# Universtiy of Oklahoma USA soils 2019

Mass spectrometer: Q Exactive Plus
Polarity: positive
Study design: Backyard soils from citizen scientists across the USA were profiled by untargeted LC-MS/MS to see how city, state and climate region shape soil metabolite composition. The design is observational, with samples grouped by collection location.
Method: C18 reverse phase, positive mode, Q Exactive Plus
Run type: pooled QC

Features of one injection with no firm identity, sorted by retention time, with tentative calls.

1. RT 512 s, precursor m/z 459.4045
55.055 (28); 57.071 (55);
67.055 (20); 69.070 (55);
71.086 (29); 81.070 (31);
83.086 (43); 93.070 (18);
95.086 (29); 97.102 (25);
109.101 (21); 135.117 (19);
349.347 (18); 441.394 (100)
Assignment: Tentatively the lipid MG 24:0;O (C27H54O5, [M+H]+). Estimated probability 0.56.
Fragment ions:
- 55.055: C4H7+
- 57.071: C4H9+
- 67.055: C5H7+
- 69.070: C5H9+
- 71.086: C5H11+
- 81.070: C6H9+
- 83.086: C6H11+
- 93.070: C7H9+
- 95.086: C7H11+
- 97.102: C7H13+
- 109.101: C8H13+
- 135.117: C10H15+
- 349.347: C24H45O+ (loss of C3H10O4)
- 441.394: C27H53O4+ (loss of H2O)

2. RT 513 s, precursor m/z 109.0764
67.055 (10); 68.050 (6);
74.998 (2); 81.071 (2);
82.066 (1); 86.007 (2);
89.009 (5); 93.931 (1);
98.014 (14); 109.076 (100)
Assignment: Ion formula C6H9N2+; adduct and structure open.

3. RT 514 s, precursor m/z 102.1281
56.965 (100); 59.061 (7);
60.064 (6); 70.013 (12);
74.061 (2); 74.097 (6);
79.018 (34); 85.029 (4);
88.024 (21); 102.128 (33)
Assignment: Ion formula C6H16N+; adduct and structure open. This scan alone may not settle the call. Some main peaks are unassigned, so the spectrum may be mixed.

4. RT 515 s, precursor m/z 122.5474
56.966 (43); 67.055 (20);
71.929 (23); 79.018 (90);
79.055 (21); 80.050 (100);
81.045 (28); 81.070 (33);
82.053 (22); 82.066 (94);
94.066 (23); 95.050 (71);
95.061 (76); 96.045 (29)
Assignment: No confident match or formula.

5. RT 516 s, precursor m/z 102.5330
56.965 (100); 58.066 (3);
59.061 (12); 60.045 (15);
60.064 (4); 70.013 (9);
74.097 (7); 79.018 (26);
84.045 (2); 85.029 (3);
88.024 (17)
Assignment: No annotation.

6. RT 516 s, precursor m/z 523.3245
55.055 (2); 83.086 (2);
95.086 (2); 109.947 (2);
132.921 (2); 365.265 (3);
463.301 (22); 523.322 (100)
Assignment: Ion formula probably C27H48NaO8+. This scan alone may not settle the call.

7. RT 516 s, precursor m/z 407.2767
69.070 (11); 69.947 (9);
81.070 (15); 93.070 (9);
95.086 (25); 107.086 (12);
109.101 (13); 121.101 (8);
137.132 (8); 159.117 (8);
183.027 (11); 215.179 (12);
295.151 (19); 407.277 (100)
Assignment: Ion formula probably C22H40NaO5+. Estimated probability 0.76.
Fragment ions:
- 69.070: C5H9+
- 81.070: C6H9+
- 93.070: C7H9+
- 95.086: C7H11+
- 107.086: C8H11+
- 109.101: C8H13+
- 121.101: C9H13+
- 137.132: C10H17+
- 159.117: C12H15+
- 183.027: C6H8NaO5+
- 215.179: C16H23+ (loss of C6H17NaO5)
- 295.151: C14H24NaO5+ (loss of C8H16)
- 407.277: precursor

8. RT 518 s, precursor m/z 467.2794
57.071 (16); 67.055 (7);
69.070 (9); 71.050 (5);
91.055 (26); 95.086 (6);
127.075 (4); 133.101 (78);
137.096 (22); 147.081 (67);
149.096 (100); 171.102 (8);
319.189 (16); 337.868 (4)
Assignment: Ion formula C29H39O5+; adduct and structure open. Estimated probability 0.99.
Structure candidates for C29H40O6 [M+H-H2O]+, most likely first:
- 0.30 CCCc1ccc(C2OC(C(O)CO)C3OC(c4ccc(CCC)cc4)OC(CCC)C3O2)cc1
- 0.70 none of these
Fragment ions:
- 57.071: C4H9+
- 67.055: C5H7+
- 69.070: C5H9+
- 71.050: C4H7O+
- 91.055: C7H7+
- 95.086: C7H11+
- 127.075: C7H11O2+
- 133.101: C10H13+
- 137.096: C9H13O+
- 147.081: C10H11O+
- 149.096: C10H13O+
- 171.102: C9H15O3+

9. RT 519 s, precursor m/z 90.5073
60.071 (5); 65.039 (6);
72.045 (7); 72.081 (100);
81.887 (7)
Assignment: Unassigned.

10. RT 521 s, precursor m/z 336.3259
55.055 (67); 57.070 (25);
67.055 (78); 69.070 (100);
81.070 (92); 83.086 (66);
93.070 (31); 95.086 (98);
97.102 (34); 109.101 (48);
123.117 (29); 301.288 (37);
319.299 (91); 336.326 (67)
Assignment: Tentatively the lipid FA 22:2 amide (C22H41NO, [M+H]+). Estimated probability 0.53.
Fragment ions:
- 55.055: C4H7+
- 57.070: C4H9+
- 67.055: C5H7+
- 69.070: C5H9+
- 81.070: C6H9+
- 83.086: C6H11+
- 93.070: C7H9+
- 95.086: C7H11+
- 97.102: C7H13+
- 109.101: C8H13+
- 123.117: C9H15+
- 301.288: C22H37+ (loss of H2O + NH3)
- 319.299: C22H39O+ (loss of NH3)
- 336.326: precursor

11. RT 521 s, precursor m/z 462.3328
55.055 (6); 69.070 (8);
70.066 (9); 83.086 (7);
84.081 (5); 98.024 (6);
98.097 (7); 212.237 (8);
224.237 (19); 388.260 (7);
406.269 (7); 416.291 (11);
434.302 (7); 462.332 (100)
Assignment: Ion formula probably C26H44N3O4+. Estimated probability 0.66.
Fragment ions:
- 55.055: C4H7+
- 69.070: C5H9+
- 70.066: C4H8N+
- 83.086: C6H11+
- 84.081: C5H10N+
- 98.024: C4H4NO2+
- 98.097: C6H12N+
- 212.237: C14H30N+
- 224.237: C15H30N+
- 388.260: C22H34N3O3+ (loss of C4H10O)
- 406.269: C22H36N3O4+ (loss of C4H8)
- 416.291: C24H38N3O3+ (loss of C2H6O)
- 434.302: C24H40N3O4+ (loss of C2H4)
- 462.332: precursor

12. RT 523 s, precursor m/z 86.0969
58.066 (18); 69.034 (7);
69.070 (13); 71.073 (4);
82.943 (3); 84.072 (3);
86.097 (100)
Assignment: Ion C5H12N+, likely [M+H]+ of C5H11N; structure open. Estimated probability 0.87.
Structure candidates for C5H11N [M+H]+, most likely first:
- 0.40 Piperidine, C1CCNCC1
- 0.10 3-methylbutan-1-imine, CC(C)CC=N
- 0.04 2-methylbutan-1-imine, CCC(C)C=N
- 0.46 none of these
Fragment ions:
- 58.066: C3H8N+ (loss of C2H4)
- 69.070: C5H9+ (loss of NH3)
- 86.097: precursor

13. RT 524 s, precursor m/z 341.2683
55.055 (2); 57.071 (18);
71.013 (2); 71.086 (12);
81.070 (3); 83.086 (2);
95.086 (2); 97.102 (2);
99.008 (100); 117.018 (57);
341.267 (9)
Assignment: Likely Bis(2-ethylhexyl), CCCCC(CC)COC(=O)C=CC(=O)OCC(CC)CCCC (C20H36O4, [M+H]+). Estimated probability 0.79.
Structure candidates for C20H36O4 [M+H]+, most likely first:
- 0.79 Bis(2-ethylhexyl), CCCCC(CC)COC(=O)C=CC(=O)OCC(CC)CCCC
- 0.21 none of these
Fragment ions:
- 57.071: C4H9+ from *CCCC
- 71.086: C5H11+
- 99.008: C4H3O3+
- 117.018: C4H5O4+
- 341.267: precursor

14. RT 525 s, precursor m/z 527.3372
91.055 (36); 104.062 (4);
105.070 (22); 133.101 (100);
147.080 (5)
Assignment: Ion formula probably C32H47O6+. Estimated probability 0.78.
Fragment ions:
- 91.055: C7H7+
- 105.070: C8H9+
- 133.101: C10H13+
- 147.080: C10H11O+

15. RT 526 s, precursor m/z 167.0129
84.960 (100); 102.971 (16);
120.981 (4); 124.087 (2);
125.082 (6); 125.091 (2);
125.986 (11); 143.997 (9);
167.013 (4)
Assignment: Reads as inorganic or metal-containing ion. Estimated probability 0.80.

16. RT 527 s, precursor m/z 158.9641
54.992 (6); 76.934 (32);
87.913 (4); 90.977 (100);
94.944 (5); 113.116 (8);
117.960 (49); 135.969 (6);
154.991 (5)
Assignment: Reads as inorganic or metal-containing ion. Estimated probability 0.80.

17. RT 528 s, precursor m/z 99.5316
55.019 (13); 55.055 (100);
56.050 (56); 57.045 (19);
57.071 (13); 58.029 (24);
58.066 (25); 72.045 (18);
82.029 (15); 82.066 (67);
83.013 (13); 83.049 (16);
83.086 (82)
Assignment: Not annotated.

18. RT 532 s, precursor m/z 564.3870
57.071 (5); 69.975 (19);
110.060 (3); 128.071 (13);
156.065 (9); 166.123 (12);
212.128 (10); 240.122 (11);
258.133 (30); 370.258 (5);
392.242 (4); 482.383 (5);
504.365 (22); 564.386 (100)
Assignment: Ion C30H55NNaO7+, likely [M+Na]+ of C30H55NO7; structure open. Estimated probability 0.72.
Fragment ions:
- 57.071: C4H9+
- 110.060: C6H8NO+
- 128.071: C6H10NO2+
- 156.065: C7H10NO3+
- 166.123: C10H16NO+
- 212.128: C11H18NO3+
- 258.133: C10H21NNaO5+
- 370.258: C18H37NNaO5+ (loss of C12H18O2)
- 392.242: C20H35NNaO5+ (loss of C10H20O2)
- 504.365: C28H51NNaO5+ (loss of C2H4O2)
- 564.386: precursor

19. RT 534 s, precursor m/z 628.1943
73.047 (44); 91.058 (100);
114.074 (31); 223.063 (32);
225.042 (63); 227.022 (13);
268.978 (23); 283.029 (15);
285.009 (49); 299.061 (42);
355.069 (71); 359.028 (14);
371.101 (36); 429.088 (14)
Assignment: Reads as siloxane background ion. Estimated probability 0.95.

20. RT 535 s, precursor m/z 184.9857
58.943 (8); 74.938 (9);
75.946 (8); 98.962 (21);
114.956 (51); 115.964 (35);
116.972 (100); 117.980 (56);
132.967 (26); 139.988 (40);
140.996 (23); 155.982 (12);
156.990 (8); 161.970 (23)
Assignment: Reads as inorganic or metal-containing ion. Estimated probability 0.80.

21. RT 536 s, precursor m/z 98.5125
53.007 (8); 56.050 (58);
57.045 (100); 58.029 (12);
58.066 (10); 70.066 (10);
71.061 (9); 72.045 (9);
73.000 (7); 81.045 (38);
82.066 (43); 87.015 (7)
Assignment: No confident match or formula.

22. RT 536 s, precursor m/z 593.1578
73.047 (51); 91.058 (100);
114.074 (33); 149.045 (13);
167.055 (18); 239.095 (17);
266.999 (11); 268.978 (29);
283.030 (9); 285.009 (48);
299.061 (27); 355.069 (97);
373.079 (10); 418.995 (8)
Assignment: Reads as siloxane background ion. Estimated probability 0.95.

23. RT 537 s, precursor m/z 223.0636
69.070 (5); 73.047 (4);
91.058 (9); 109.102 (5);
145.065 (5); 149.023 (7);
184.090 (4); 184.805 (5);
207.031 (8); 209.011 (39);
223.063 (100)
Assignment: Reads as metal adduct ion. Estimated probability 0.55.

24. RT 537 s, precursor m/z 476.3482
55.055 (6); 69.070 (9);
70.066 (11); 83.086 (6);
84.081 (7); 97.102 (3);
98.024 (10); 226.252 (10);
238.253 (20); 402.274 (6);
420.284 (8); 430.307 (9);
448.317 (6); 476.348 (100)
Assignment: Ion formula probably C27H46N3O4+. Estimated probability 0.78.
Fragment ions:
- 55.055: C4H7+
- 69.070: C5H9+
- 70.066: C4H8N+
- 83.086: C6H11+
- 84.081: C5H10N+
- 97.102: C7H13+
- 98.024: C4H4NO2+
- 238.253: C16H32N+
- 430.307: C25H40N3O3+ (loss of C2H6O)
- 448.317: C25H42N3O4+ (loss of C2H4)
- 476.348: precursor

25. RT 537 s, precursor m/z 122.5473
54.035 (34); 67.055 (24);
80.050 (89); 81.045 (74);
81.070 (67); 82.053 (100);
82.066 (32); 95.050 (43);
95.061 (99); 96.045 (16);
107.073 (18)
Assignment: Unknown.

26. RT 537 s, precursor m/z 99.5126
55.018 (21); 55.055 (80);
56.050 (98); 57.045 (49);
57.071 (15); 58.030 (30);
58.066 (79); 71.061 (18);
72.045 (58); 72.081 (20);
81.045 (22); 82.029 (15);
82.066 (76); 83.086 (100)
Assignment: Not annotated.

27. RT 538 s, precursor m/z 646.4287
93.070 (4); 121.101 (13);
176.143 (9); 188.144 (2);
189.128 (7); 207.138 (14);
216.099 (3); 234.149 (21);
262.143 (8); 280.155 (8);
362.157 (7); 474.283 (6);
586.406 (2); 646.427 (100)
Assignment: Ion formula probably C35H61NNaO8+. This scan alone may not settle the call. Estimated probability 0.70.
Fragment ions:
- 93.070: C7H9+
- 121.101: C9H13+
- 176.143: C12H18N+
- 188.144: C13H18N+
- 189.128: C13H17O+
- 207.138: C13H19O2+
- 234.149: C14H20NO2+
- 262.143: C15H20NO3+
- 280.155: C15H22NO4+
- 362.157: C17H25NNaO6+
- 474.283: C25H41NNaO6+ (loss of C10H20O2)
- 646.427: precursor

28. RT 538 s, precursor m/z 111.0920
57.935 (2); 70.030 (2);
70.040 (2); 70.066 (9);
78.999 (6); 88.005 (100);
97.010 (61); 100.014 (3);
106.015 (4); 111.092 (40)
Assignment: Ion formula C6H11N2+; adduct and structure open. This scan alone may not settle the call. Some main peaks are unassigned, so the spectrum may be mixed.

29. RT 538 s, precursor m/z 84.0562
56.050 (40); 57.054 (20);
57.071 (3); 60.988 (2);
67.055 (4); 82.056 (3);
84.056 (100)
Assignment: Fragments with one fitting formula: 67.055 C5H7+, 56.050 C3H6N+.
